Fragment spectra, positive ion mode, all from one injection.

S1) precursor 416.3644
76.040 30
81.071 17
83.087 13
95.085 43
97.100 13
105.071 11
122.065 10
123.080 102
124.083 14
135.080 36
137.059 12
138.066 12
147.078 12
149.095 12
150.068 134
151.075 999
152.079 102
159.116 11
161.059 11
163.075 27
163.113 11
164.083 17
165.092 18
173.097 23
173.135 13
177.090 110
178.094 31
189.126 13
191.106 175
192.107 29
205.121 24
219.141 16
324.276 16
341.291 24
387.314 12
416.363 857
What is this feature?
Formula candidates: C24H51NO2P+ (72% of fragment height). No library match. Retention 531 s.

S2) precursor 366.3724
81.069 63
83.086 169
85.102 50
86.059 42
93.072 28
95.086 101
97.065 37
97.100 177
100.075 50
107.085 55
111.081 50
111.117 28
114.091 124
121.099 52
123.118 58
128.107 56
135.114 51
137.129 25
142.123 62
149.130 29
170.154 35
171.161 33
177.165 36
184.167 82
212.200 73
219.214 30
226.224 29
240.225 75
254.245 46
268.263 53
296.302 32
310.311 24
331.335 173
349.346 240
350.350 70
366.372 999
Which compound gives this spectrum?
Probably FA 24:1 amide, C24H47NO, as [M+H]+. Confidence 0.75. Retention 489 s.
Peaks:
  m/z 366.372 C24H48NO+ precursor
  m/z 349.346 C24H45O+ loss of NH3
  m/z 331.335 C24H43+ loss of H2O + NH3
  m/z 310.311 C20H40NO+ loss of C4H8
  m/z 268.263 C17H34NO+ loss of C7H14
  m/z 212.200 C13H26NO+
  m/z 170.154 C10H20NO+
  m/z 128.107 C7H14NO+
  m/z 114.091 C6H12NO+
  m/z 111.117 C8H15+
  m/z 111.081 C7H11O+
  m/z 107.085 C8H11+
  m/z 100.075 C5H10NO+
  m/z 97.100 C7H13+
  m/z 97.065 C6H9O+
  m/z 95.086 C7H11+
  m/z 86.059 C4H8NO+
  m/z 83.086 C6H11+
  m/z 81.069 C6H9+

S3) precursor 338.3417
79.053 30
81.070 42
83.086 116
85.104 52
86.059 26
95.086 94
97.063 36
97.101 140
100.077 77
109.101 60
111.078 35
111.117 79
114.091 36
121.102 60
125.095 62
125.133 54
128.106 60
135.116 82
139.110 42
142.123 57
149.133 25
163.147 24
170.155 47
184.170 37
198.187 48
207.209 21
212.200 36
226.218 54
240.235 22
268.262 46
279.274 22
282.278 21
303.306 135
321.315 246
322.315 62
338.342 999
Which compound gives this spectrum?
A weak lead: FA 22:1 amide, C22H43NO, [M+H]+. Confidence 0.50. Retention 445 s.
Peaks:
  m/z 338.342 C22H44NO+ precursor
  m/z 321.315 C22H41O+ loss of NH3
  m/z 282.278 C18H36NO+ loss of C4H8
  m/z 268.262 C17H34NO+ loss of C5H10
  m/z 212.200 C13H26NO+
  m/z 184.170 C11H22NO+
  m/z 163.147 C12H19+
  m/z 149.133 C11H17+
  m/z 142.123 C8H16NO+
  m/z 135.116 C10H15+
  m/z 128.106 C7H14NO+
  m/z 125.133 C9H17+
  m/z 125.095 C8H13O+
  m/z 121.102 C9H13+
  m/z 114.091 C6H12NO+
  m/z 111.117 C8H15+
  m/z 109.101 C8H13+
  m/z 97.101 C7H13+
  m/z 95.086 C7H11+
  m/z 86.059 C4H8NO+
  m/z 83.086 C6H11+
  m/z 81.070 C6H9+
  m/z 79.053 C6H7+

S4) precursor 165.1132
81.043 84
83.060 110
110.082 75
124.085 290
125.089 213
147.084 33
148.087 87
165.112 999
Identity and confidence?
Composition C8H13N4+; not identified further. A better scan would help confirm this. Retention 606 s.

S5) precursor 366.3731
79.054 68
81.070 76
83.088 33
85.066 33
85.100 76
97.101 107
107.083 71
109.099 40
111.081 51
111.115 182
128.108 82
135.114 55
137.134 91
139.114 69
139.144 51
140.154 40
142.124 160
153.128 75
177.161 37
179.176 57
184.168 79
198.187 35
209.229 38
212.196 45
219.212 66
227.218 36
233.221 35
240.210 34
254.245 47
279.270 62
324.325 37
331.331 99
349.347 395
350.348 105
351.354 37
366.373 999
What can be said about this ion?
Probably FA 24:1 amide, C24H47NO, as [M+H]+. Retention 488 s.

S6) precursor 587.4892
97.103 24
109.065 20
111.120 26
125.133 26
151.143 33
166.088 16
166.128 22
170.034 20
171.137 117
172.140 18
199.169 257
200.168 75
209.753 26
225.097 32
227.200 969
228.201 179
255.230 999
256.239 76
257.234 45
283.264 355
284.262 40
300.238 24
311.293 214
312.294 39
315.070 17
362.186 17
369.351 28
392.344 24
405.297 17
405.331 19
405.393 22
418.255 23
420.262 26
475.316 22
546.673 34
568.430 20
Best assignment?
C34H67O7+; most likely C34H66O7 as [M+H]+. No structure assigned. Confidence 0.86. Retention 517 s.
Peaks:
  m/z 311.293 C20H39O2+
  m/z 283.264 C18H35O2+
  m/z 255.230 C16H31O2+
  m/z 227.200 C14H27O2+
  m/z 199.169 C12H23O2+
  m/z 171.137 C10H19O2+
Candidates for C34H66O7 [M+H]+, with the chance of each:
  CCCCCCCCCCCCCC(=O)OCCOCCOCCOCCOC(=O)CCCCCCCCCCC (in silico) 0.21
  not listed 0.79

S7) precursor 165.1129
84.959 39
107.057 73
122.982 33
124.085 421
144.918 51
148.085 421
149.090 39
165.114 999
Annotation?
Ion formula probably C8H13N4+. A better scan would help confirm this. Retention 608 s.

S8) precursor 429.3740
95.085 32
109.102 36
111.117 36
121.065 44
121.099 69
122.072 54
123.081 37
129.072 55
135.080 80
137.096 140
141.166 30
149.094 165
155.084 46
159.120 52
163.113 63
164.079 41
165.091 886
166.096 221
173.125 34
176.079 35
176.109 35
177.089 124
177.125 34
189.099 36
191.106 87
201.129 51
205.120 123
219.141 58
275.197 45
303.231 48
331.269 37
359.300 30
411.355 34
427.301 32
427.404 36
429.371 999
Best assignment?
Ion formula probably C29H49O2+. Confidence 0.83. Retention 546 s.
Peaks:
  m/z 429.371 C29H49O2+ precursor
  m/z 303.231 C20H31O2+
  m/z 191.106 C12H15O2+
  m/z 165.091 C10H13O2+
  m/z 137.096 C9H13O+
  m/z 135.080 C9H11O+
  m/z 123.081 C8H11O+
  m/z 121.065 C8H9O+
  m/z 111.117 C8H15+

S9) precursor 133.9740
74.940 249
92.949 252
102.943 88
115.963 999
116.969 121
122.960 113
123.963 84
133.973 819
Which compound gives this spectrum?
Reads as inorganic or metal-containing ion. Confidence 0.80. Retention 613 s.

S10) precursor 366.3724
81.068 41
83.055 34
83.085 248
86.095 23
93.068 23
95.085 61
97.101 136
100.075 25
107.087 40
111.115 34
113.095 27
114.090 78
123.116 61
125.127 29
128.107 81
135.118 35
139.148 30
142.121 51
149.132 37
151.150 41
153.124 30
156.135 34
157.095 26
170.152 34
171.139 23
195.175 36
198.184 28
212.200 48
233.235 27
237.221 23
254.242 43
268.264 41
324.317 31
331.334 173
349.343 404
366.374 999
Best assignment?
Composition C24H48NO+; not identified further. Likely class: Fatty Acyls. Confidence 0.95. Retention 491 s.
Peaks:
  m/z 366.374 C24H48NO+ precursor
  m/z 331.334 C24H43+ loss of H2O + NH3
  m/z 268.264 C17H34NO+ loss of C7H14
  m/z 237.221 C16H29O+
  m/z 212.200 C13H26NO+
  m/z 198.184 C12H24NO+
  m/z 149.132 C11H17+
  m/z 139.148 C10H19+
  m/z 128.107 C7H14NO+
  m/z 123.116 C9H15+
  m/z 113.095 C7H13O+
  m/z 100.075 C5H10NO+
  m/z 97.101 C7H13+
  m/z 95.085 C7H11+
  m/z 86.095 C5H12N+
  m/z 83.085 C6H11+

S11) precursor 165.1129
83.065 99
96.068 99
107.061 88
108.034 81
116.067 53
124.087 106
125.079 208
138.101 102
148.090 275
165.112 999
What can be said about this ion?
Ion formula probably C8H13N4+. Retention 607 s.

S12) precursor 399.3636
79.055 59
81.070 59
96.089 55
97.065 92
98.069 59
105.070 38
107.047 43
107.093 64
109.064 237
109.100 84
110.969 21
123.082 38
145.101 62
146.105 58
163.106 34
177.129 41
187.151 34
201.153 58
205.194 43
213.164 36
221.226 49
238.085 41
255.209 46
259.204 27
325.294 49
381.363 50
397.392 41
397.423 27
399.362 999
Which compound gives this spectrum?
Ion formula probably C28H47O+. Confidence 0.57. Retention 541 s.
Peaks:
  m/z 399.362 C28H47O+ precursor
  m/z 259.204 C18H27O+
  m/z 255.209 C19H27+
  m/z 221.226 C16H29+
  m/z 213.164 C16H21+
  m/z 205.194 C15H25+
  m/z 145.101 C11H13+
  m/z 109.100 C8H13+
  m/z 109.064 C7H9O+
  m/z 105.070 C8H9+
  m/z 97.065 C6H9O+
  m/z 81.070 C6H9+
Candidates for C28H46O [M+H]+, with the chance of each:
  CCC(C)CCCC(C)C1CCC2C3CCC4=CC(=O)CCC4(C)C3CCC12C 0.20
  campest-4-en-3-one, CC(C)C(C)CCC(C)C1CCC2C3CCC4=CC(=O)CCC4(C)C3CCC12C 0.05
  not listed 0.75

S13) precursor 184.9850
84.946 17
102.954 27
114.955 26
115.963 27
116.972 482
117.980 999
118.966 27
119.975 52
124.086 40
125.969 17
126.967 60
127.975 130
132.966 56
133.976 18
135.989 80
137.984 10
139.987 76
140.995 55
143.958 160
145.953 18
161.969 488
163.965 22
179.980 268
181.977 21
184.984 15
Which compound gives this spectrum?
Reads as inorganic or metal-containing ion. Confidence 0.80. Retention 612 s.

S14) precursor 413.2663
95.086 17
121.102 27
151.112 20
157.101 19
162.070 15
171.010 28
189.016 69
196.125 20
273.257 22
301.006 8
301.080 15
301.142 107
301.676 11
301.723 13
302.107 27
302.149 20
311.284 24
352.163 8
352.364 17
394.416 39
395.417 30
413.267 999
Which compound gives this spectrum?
[M+Na]+ of C24H38O4; a weak lead is Diisooctyl phthalate, CC(C)CCCCCOC(=O)c1ccccc1C(=O)OCCCCCC(C)C or something close to it. Likely class: Benzene and substituted derivatives. Confidence 0.60. Retention 444 s.
Peaks:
  m/z 413.267 C24H38NaO4+ precursor
  m/z 302.149 C16H23NaO4+•
  m/z 301.142 C16H22NaO4+
  m/z 273.257 C20H33+
  m/z 196.125 C15H16+•
  m/z 189.016 C8H6NaO4+
  m/z 157.101 C12H13+
  m/z 121.102 C9H13+
  m/z 95.086 C7H11+
Candidates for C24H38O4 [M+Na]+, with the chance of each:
  Dioctyl Phthalate, CCCCCCCCOC(=O)c1ccccc1C(=O)OCCCCCCCC 0.30
  Diisooctyl phthalate, CC(C)CCCCCOC(=O)c1ccccc1C(=O)OCCCCCC(C)C 0.23
  not listed 0.47

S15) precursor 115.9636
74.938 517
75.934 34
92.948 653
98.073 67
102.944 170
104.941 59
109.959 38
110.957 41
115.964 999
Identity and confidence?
Reads as inorganic or metal-containing ion. Confidence 0.80. Retention 611 s.

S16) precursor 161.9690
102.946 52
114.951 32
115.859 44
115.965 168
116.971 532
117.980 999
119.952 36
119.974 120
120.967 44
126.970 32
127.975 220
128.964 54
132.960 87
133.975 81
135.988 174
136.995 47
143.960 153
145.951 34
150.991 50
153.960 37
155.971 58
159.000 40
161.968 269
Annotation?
Reads as inorganic or metal-containing ion. Confidence 0.80. Retention 613 s.

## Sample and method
Species: Homo sapiens
Acquired on: maXis
Sample: treatment: diet with fewer than 10 types of plants; method: maXis QTOF LC-MS
Study: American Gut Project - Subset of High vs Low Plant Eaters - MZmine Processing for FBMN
Tags: Metabolomics, Feature Based Molecular Networking
